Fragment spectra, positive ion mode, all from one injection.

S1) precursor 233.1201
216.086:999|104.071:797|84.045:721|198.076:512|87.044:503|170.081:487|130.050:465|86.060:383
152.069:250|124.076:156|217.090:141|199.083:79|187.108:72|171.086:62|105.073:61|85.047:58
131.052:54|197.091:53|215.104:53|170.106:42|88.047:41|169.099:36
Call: Fragments with one fitting formula: 104.071 C4H10NO2+, 87.044 C4H7O2+. No formula scored well. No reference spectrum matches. It comes off at 89 s.

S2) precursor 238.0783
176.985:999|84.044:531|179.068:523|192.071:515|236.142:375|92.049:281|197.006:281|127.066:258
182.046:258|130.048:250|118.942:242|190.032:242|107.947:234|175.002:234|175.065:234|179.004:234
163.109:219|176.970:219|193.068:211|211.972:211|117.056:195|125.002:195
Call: Mass differences fit CH2O2 to 192.071, C3H9N to 179.004. No formula scored well. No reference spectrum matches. It comes off at 109 s.

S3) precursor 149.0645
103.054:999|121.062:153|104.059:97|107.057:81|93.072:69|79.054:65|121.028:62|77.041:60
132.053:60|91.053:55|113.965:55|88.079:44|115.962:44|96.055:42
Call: Tentative composition C6H13O2S+. This scan alone may not settle the call. Much of the strong signal is not assigned to this ion. It comes off at 295 s.

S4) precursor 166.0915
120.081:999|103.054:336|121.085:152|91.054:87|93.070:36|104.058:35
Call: Tentative composition C6H16NO2S+. Another ion of the same compound would help confirm this. Much of the strong signal is not assigned to this ion. It comes off at 294 s.

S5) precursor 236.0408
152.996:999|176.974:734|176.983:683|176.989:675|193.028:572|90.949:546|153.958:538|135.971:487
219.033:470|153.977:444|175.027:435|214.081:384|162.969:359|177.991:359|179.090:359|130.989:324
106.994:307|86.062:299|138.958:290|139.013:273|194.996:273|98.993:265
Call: No formula scored well. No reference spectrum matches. It comes off at 272 s.

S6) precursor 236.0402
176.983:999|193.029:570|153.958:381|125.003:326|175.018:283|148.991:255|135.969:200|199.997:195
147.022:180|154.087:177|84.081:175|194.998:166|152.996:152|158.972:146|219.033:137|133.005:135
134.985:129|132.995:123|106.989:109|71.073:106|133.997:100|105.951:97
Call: No formula scored well. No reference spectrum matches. It comes off at 32 s.

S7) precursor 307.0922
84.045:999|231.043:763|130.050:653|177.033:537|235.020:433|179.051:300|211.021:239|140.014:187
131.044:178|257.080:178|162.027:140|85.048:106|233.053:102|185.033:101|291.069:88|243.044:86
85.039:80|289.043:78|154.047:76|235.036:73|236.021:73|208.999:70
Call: Fragments with one fitting formula: 85.039 C3H5N2O+, 84.045 C4H6NO+. Often a marker: 84.045 (glutamate or glutamine fragment); isomers are possible. No formula scored well. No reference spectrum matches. It comes off at 188 s.

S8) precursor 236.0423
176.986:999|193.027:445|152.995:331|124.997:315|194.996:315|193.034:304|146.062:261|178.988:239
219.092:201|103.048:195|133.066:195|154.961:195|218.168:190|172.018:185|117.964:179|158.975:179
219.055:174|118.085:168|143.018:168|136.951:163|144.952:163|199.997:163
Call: Mass differences fit HNCO to 193.034. No formula scored well. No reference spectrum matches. It comes off at 183 s.

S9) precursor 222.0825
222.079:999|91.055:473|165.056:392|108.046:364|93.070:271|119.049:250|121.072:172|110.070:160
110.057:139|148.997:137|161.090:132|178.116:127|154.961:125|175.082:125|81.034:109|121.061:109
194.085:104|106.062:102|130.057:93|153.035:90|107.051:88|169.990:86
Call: Mass differences fit CO to 194.085. No formula scored well. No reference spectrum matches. It comes off at 161 s.

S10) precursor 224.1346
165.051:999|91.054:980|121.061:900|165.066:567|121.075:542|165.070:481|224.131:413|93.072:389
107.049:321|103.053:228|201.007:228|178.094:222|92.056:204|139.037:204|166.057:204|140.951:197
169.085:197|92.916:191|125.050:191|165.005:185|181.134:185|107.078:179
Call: No formula scored well. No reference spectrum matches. It comes off at 122 s.

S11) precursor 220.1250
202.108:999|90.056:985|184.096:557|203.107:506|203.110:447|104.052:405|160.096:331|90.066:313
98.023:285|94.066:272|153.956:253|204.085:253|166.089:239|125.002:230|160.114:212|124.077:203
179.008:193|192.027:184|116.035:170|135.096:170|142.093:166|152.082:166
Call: No formula scored well. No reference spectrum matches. It comes off at 336 s.

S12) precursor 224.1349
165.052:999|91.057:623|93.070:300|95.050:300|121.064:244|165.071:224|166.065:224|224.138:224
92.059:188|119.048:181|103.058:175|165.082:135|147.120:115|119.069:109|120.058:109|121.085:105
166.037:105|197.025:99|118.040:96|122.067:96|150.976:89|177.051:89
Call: No formula scored well. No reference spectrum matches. It comes off at 22 s.

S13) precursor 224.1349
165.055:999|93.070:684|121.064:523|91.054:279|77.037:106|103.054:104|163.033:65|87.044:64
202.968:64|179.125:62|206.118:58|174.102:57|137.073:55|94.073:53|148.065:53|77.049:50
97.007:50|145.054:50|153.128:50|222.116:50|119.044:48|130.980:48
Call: Fragments with one fitting formula: 87.044 C4H7O2+. No formula scored well. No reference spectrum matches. It comes off at 233 s.

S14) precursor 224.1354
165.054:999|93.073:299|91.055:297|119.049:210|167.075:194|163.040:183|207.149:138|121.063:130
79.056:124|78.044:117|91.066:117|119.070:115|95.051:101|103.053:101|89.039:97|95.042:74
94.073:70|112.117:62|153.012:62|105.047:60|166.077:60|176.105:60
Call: No formula scored well. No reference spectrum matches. It comes off at 280 s.

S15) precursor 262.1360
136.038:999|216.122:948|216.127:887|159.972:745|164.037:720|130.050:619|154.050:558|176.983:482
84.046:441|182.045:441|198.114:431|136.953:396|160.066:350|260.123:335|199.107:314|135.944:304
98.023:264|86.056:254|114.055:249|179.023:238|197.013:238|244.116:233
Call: Mass differences fit CH2O2 to 216.127. Fragments with one fitting formula: 84.046 C4H6NO+. Often a marker: 84.046 (glutamate or glutamine fragment); isomers are possible. No formula scored well. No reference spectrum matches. It comes off at 82 s.

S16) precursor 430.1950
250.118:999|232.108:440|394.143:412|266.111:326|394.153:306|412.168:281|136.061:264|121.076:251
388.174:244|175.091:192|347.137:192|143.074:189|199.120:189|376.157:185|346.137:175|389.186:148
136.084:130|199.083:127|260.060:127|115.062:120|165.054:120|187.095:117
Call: Mass differences fit 3 H2O to 376.157. No formula scored well. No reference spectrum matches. It comes off at 147 s.

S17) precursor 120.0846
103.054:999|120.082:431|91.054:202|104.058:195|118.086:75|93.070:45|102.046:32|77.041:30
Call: Tentative composition C5H14NS+. This spectrum alone may not be enough to confirm it. It comes off at 292 s.

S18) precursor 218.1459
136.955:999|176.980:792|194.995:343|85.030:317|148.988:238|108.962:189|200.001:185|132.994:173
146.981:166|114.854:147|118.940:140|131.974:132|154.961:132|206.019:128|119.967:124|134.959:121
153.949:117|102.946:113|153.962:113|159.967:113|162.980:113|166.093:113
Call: No formula scored well. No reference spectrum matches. It comes off at 210 s.

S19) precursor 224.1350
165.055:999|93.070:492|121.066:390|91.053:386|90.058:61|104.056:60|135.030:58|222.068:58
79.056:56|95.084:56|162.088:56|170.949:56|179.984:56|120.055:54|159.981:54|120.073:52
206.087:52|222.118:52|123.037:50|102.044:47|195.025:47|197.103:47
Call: No formula scored well. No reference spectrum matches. It comes off at 216 s.

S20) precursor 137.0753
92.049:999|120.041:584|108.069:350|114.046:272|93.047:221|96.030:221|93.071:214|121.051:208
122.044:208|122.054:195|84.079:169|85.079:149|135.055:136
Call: No formula scored well. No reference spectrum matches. It comes off at 195 s.

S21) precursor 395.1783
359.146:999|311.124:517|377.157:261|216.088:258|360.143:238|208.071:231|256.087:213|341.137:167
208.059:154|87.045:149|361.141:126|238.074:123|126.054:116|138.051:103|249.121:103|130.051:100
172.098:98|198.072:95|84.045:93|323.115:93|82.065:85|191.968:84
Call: Fragments with one fitting formula: 87.045 C4H7O2+. No formula scored well. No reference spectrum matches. It comes off at 133 s.

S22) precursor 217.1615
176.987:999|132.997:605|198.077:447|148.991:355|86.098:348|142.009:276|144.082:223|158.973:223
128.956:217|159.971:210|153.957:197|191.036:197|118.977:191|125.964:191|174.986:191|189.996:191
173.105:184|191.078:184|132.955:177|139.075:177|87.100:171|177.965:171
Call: No formula scored well. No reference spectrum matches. It comes off at 359 s.
